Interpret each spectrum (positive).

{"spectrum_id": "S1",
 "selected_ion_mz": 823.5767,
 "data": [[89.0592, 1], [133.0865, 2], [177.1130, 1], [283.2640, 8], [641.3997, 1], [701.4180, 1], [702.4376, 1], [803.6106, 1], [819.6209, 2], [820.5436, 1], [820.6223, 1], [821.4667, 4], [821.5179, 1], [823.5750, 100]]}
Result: By mass alone: 133.0865 C6H13O3+, 89.0592 C4H9O2+. Retention time: 5.5 min.

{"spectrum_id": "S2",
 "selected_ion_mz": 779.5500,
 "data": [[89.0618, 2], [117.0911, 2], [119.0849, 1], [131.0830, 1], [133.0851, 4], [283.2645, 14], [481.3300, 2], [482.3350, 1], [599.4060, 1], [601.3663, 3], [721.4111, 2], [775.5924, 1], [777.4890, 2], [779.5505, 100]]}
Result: By mass alone: 119.0849 C9H11+, 117.0911 C6H13O2+. Retention time: 5.5 min.

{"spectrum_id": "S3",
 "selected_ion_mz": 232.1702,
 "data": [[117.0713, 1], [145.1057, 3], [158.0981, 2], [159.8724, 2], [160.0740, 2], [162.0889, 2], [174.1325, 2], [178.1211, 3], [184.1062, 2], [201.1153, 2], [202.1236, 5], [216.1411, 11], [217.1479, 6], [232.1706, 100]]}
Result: Ion formula probably C15H22NO+. Retention time: 5.2 min.

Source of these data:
Species: Homo sapiens
Instrument: maXis
Sample metadata: method: RP C18 LC-MS/MS positive, maXis qTOF; material: feces (swab extract); extract: 90% ethanol
Study: AMG 500 antibiotics 09222016
